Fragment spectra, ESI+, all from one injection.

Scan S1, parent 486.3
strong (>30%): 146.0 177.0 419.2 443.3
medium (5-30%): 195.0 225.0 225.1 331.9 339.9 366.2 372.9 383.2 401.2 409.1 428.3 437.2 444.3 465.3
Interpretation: Best ion formula, uncertain: C23H46NNaO6P+. This ion alone may not settle the call. Eluted at 388 s.

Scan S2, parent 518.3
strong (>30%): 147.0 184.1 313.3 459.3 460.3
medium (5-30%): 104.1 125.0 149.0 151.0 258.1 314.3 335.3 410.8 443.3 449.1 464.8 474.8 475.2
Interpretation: Composition C24H50NNaO7P+; not identified further. A better scan would help confirm this. Eluted at 373 s.

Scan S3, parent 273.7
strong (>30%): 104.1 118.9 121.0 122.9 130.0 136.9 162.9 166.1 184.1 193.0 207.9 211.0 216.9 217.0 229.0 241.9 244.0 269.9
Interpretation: Reads as inorganic or metal-containing ion. Eluted at 393 s.

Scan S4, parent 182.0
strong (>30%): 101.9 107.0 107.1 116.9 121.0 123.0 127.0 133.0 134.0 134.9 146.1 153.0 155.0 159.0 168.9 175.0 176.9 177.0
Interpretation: Reads as inorganic or metal-containing ion. Eluted at 383 s.

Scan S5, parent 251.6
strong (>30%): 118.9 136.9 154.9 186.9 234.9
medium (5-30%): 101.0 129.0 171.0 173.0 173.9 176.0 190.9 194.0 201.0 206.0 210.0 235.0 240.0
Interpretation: Reads as inorganic or metal-containing ion. Eluted at 388 s.

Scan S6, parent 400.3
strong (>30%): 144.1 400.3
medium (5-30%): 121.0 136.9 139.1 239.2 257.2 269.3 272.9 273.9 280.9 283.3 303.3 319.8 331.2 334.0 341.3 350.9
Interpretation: Best ion formula, uncertain: C23H46NO4+. Eluted at 391 s.

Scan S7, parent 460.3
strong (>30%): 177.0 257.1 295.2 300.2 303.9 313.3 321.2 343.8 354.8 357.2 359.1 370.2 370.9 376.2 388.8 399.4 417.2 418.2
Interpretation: Best ion formula, uncertain: C21H44NNaO6P+. A better scan would help confirm this. Eluted at 383 s.

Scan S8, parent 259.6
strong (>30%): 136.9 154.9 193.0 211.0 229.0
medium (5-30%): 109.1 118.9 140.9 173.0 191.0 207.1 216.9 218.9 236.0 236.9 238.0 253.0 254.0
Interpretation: Reads as inorganic or metal-containing ion. Eluted at 379 s.

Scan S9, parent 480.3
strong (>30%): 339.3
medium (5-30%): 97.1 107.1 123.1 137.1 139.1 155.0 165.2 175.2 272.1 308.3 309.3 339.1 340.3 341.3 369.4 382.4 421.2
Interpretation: Best ion formula, uncertain: C23H47NO7P+. Eluted at 382 s.

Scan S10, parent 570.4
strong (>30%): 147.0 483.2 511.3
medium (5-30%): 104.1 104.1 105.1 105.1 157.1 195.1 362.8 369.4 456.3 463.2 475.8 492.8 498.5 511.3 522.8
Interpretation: Best ion formula, uncertain: C28H54NNaO7P+. This ion alone may not settle the call. Eluted at 396 s.

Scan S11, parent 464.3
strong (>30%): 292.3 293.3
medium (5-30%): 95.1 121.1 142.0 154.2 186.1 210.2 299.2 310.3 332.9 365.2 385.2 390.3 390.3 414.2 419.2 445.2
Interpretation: Best ion formula, uncertain: C23H47NO6P+. A better scan would help confirm this. Eluted at 391 s.

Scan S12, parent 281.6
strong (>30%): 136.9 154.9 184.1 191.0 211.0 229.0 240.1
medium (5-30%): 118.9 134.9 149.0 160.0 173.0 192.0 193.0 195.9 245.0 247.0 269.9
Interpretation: Reads as inorganic or metal-containing ion. Eluted at 377 s.

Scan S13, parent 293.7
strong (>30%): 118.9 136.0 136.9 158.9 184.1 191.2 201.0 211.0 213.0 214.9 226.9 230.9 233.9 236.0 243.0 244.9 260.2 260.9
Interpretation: Reads as inorganic or metal-containing ion. Eluted at 390 s.

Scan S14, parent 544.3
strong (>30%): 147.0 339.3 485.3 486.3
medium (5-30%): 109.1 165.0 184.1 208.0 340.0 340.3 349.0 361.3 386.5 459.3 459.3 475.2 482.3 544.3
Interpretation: Best ion formula, uncertain: C28H51NO7P+. Eluted at 381 s.

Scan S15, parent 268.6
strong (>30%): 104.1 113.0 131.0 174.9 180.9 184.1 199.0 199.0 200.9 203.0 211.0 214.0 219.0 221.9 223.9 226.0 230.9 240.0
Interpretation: Reads as inorganic or metal-containing ion. Eluted at 375 s.

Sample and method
Species: Homo sapiens
Mass spectrometer: maXis
Study design: Longitudinal sputum samples from cystic fibrosis patients were profiled by untargeted LC-MS/MS to see how the sputum metabolome changes through pulmonary exacerbation, treatment and stable periods. The design also examines patient-to-patient variation, including one patient followed over several exacerbations.
Method: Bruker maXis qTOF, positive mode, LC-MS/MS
Extract: ethyl acetate then methanol
Clinical group: cystic fibrosis
Material: sputum
Data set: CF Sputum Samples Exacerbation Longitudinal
